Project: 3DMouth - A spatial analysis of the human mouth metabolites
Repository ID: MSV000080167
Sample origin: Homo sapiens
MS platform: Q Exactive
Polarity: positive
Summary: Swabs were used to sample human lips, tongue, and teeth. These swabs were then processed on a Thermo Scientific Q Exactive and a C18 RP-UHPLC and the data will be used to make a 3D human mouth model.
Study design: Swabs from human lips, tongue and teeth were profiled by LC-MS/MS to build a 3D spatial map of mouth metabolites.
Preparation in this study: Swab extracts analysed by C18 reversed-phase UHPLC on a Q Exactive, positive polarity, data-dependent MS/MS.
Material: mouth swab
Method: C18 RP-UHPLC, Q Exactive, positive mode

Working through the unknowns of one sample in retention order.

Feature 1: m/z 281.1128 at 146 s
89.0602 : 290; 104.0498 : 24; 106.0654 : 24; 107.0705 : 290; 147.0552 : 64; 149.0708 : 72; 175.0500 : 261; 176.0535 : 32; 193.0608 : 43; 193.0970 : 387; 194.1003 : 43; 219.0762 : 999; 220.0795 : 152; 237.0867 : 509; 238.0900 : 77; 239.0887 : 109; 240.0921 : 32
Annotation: Fragments with one fitting formula: 107.0705 C4H11O3+, 89.0602 C4H9O2+. Often a marker: 89.0602 (polyethylene glycol unit); isomers are possible. Tentative formulas, best first: C13H17N2O5+ 0.46.

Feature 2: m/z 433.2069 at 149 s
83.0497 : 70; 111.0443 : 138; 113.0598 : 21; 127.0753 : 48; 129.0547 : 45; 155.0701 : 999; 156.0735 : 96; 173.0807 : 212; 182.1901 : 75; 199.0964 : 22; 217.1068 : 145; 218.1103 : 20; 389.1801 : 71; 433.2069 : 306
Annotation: [M+H]+ of C20H32O10; best candidate, uncertain: 1,4,7,14,17,20-hexaoxacyclohexacosane-8,13,21,26-tetrone, O=C1CCCCC(=O)OCCOCCOC(=O)CCCCC(=O)OCCOCCO1. Likely class: Carboxylic acids and derivatives.
Peaks: m/z 83.0497 C5H7O+ | m/z 111.0443 C6H7O2+ | m/z 127.0753 C7H11O2+ | m/z 129.0547 C6H9O3+ | m/z 173.0807 C8H13O4+ | m/z 217.1068 C10H17O5+ | m/z 389.1801 C18H29O9+ (loss of C2H4O) | m/z 433.2069 C20H33O10+ precursor
Candidates for C20H32O10 [M+H]+, with the chance of each: 1,4,7,14,17,20-hexaoxacyclohexacosane-8,13,21,26-tetrone, O=C1CCCCC(=O)OCCOCCOC(=O)CCCCC(=O)OCCOCCO1 67% | something else 33%

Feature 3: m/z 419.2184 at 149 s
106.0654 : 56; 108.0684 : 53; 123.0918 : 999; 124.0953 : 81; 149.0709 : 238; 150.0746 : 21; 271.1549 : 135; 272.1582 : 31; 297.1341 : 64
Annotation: Tentatively Cc1ccc(NC(=O)NC(C)c2ccccn2)cc1NC(=O)NC(C)c1ccccn1 or a related isomer (C23H26N6O2, [M+H]+). Likely class: Benzene and substituted derivatives.
Peaks: m/z 106.0654 C7H8N+ | m/z 123.0918 C7H11N2+ | m/z 149.0709 C8H9N2O+ | m/z 271.1549 C15H19N4O+ (loss of C8H8N2O) | m/z 297.1341 C16H17N4O2+ (loss of C7H10N2)

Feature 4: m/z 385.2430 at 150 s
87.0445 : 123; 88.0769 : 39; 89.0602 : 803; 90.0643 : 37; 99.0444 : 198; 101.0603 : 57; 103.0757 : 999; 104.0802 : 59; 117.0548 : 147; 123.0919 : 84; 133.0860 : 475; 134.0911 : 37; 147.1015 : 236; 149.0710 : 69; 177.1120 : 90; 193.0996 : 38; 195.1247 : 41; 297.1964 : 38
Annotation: [M+H]+ of C17H36O9; best candidate, uncertain: COCCOCCOCCOCCOCCOCCOCCOCCO. Likely class: Organooxygen compounds.
Peaks: m/z 87.0445 C4H7O2+ | m/z 89.0602 C4H9O2+ | m/z 99.0444 C5H7O2+ | m/z 101.0603 C5H9O2+ | m/z 103.0757 C5H11O2+ | m/z 117.0548 C5H9O3+ | m/z 147.1015 C7H15O3+ | m/z 177.1120 C8H17O4+
Candidates for C17H36O9 [M+H]+, with the chance of each: COCCOCCOCCOCCOCCOCCOCCOCCO 51% | something else 49%

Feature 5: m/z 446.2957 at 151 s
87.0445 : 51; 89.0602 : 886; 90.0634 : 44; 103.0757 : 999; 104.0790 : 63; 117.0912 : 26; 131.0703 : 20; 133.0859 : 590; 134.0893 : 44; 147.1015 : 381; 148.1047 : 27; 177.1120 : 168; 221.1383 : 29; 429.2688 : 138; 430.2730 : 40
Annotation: [M+NH4]+ of C19H40O10, probably nonaethylene glycol monomethyl ether, COCCOCCOCCOCCOCCOCCOCCOCCOCCO. Likely class: Organooxygen compounds.
Peaks: m/z 87.0445 C4H7O2+ | m/z 89.0602 C4H9O2+ | m/z 103.0757 C5H11O2+ | m/z 147.1015 C7H15O3+ | m/z 177.1120 C8H17O4+ | m/z 429.2688 C19H41O10+ (loss of NH3)
Candidates for C19H40O10 [M+NH4]+, with the chance of each: nonaethylene glycol monomethyl ether, COCCOCCOCCOCCOCCOCCOCCOCCOCCO 73% | something else 27%

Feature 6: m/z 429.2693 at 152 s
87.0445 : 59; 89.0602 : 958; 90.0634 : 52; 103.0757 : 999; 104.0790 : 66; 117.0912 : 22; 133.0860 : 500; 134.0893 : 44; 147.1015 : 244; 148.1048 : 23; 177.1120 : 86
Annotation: [M+H]+ of C19H40O10, probably nonaethylene glycol monomethyl ether, COCCOCCOCCOCCOCCOCCOCCOCCOCCO. Likely class: Organooxygen compounds.
Peaks: m/z 87.0445 C4H7O2+ | m/z 89.0602 C4H9O2+ | m/z 103.0757 C5H11O2+ | m/z 147.1015 C7H15O3+ | m/z 177.1120 C8H17O4+
Candidates for C19H40O10 [M+H]+, with the chance of each: nonaethylene glycol monomethyl ether, COCCOCCOCCOCCOCCOCCOCCOCCOCCO 76% | something else 24%

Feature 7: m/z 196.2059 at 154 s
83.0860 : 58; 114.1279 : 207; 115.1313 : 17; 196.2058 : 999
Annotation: [M+H]+ of C13H25N, probably N,N-Dicyclohexylmethylamine, CN(C1CCCCC1)C1CCCCC1. Likely class: Organonitrogen compounds.
Peaks: m/z 83.0860 C6H11+ (loss of C7H15N) | m/z 114.1279 C7H16N+ (loss of C6H10) | m/z 196.2058 C13H26N+ precursor
Candidates for C13H25N [M+H]+, with the chance of each: N,N-Dicyclohexylmethylamine, CN(C1CCCCC1)C1CCCCC1 88% | N-hept-6-enylcyclohexanamine, C=CCCCCCNC1CCCCC1 5% | something else 7%

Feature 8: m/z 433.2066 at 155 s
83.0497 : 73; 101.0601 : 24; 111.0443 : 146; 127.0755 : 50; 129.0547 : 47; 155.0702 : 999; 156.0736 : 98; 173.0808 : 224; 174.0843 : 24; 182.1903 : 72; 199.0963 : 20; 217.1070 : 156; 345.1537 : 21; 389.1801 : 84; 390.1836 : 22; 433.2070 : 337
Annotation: [M+H]+ of C20H32O10; best candidate, uncertain: 1,4,7,14,17,20-hexaoxacyclohexacosane-8,13,21,26-tetrone, O=C1CCCCC(=O)OCCOCCOC(=O)CCCCC(=O)OCCOCCO1. Likely class: Carboxylic acids and derivatives.
Peaks: m/z 83.0497 C5H7O+ | m/z 111.0443 C6H7O2+ | m/z 127.0755 C7H11O2+ | m/z 129.0547 C6H9O3+ | m/z 173.0808 C8H13O4+ | m/z 217.1070 C10H17O5+ | m/z 389.1801 C18H29O9+ (loss of C2H4O) | m/z 433.2070 C20H33O10+ precursor
Candidates for C20H32O10 [M+H]+, with the chance of each: 1,4,7,14,17,20-hexaoxacyclohexacosane-8,13,21,26-tetrone, O=C1CCCCC(=O)OCCOCCOC(=O)CCCCC(=O)OCCOCCO1 67% | something else 33%

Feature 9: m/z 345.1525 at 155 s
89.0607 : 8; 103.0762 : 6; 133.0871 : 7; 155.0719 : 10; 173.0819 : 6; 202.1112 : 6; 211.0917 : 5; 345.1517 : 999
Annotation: Ion formula probably C14H26NaO8+. A better scan would help confirm this.
Peaks: m/z 89.0607 C4H9O2+ | m/z 103.0762 C5H11O2+ | m/z 173.0819 C8H13O4+ (loss of C6H13NaO4) | m/z 345.1517 C14H26NaO8+ precursor

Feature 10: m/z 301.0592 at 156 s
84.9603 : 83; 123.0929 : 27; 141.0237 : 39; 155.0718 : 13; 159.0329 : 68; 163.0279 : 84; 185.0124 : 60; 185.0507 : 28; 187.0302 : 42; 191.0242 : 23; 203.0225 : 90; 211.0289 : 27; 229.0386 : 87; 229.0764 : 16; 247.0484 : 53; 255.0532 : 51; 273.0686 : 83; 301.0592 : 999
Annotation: Reads as metal adduct ion.

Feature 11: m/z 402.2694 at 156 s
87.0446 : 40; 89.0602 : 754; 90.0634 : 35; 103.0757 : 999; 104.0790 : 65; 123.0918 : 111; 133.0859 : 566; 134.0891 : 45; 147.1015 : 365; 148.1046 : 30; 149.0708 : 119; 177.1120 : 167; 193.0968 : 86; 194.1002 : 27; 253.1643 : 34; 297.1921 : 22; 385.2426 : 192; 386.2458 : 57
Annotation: [M+NH4]+ of C17H36O9, probably COCCOCCOCCOCCOCCOCCOCCOCCO. Likely class: Organooxygen compounds.
Peaks: m/z 89.0602 C4H9O2+ | m/z 103.0757 C5H11O2+ | m/z 147.1015 C7H15O3+ | m/z 177.1120 C8H17O4+ | m/z 385.2426 C17H37O9+ (loss of NH3)
Candidates for C17H36O9 [M+NH4]+, with the chance of each: COCCOCCOCCOCCOCCOCCOCCOCCO 77% | something else 23%

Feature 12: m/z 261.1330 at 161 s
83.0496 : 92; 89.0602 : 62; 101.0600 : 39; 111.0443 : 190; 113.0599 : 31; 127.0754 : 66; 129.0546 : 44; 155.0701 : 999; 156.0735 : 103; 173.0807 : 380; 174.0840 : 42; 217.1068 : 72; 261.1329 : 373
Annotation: Likely magnesium adduct ion: MgC12H19N3O2+.

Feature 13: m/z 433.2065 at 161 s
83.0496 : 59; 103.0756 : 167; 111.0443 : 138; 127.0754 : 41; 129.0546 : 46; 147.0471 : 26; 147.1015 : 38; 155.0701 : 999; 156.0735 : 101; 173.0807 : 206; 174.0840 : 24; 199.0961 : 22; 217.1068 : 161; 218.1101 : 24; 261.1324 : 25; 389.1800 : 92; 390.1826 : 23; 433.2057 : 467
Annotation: [M+H]+ of C20H32O10; best candidate, uncertain: 1,4,7,14,17,20-hexaoxacyclohexacosane-8,13,21,26-tetrone, O=C1CCCCC(=O)OCCOCCOC(=O)CCCCC(=O)OCCOCCO1. Likely class: Carboxylic acids and derivatives.
Peaks: m/z 83.0496 C5H7O+ | m/z 103.0756 C5H11O2+ | m/z 111.0443 C6H7O2+ | m/z 127.0754 C7H11O2+ | m/z 129.0546 C6H9O3+ | m/z 173.0807 C8H13O4+ | m/z 217.1068 C10H17O5+ | m/z 389.1800 C18H29O9+ (loss of C2H4O) | m/z 433.2057 C20H33O10+ precursor
Candidates for C20H32O10 [M+H]+, with the chance of each: 1,4,7,14,17,20-hexaoxacyclohexacosane-8,13,21,26-tetrone, O=C1CCCCC(=O)OCCOCCOC(=O)CCCCC(=O)OCCOCCO1 66% | something else 34%

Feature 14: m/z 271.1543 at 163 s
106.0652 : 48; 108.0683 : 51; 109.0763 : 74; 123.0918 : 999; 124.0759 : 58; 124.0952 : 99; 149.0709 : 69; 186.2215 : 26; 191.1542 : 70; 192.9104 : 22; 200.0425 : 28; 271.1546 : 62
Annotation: Ion formula probably C15H19N4O+. A better scan would help confirm this.
Peaks: m/z 106.0652 C7H8N+ (loss of C8H11N3O) | m/z 109.0763 C6H9N2+ (loss of C9H10N2O) | m/z 123.0918 C7H11N2+ (loss of C8H8N2O) | m/z 124.0759 C7H10NO+ (loss of C8H9N3) | m/z 149.0709 C8H9N2O+ (loss of C7H10N2) | m/z 271.1546 C15H19N4O+ precursor
Candidates for C15H18N4O [M+H]+, with the chance of each: 1,3-bis(3-amino-4-methylphenyl)urea, Cc1ccc(NC(=O)Nc2ccc(C)c(N)c2)cc1N 10% | 1,3-bis(5-amino-2-methylphenyl)urea, Cc1ccc(N)cc1NC(=O)Nc1cc(N)ccc1C 9% | something else 81%

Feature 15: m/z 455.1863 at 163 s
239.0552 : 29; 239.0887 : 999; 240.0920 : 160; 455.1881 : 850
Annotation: Ion formula probably C20H32NaO10+. This ion alone may not settle the call.
Peaks: m/z 239.0887 C10H16NaO5+ | m/z 455.1881 C20H32NaO10+ precursor
